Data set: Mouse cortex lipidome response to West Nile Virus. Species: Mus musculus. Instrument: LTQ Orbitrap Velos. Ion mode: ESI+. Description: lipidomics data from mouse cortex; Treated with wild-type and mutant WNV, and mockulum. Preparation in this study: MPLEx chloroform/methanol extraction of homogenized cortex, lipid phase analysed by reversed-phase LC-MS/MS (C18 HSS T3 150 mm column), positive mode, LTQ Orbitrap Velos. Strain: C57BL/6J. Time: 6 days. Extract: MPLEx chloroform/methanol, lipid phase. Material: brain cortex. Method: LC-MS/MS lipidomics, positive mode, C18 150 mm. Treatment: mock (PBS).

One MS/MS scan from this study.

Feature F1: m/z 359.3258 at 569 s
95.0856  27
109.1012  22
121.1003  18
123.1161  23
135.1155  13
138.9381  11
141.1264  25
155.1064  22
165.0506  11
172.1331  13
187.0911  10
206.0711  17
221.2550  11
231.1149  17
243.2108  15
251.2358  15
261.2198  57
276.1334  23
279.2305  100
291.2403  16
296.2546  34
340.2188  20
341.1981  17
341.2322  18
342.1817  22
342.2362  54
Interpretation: Composition C20H43N2O3+; not identified further. A better scan would help confirm this.
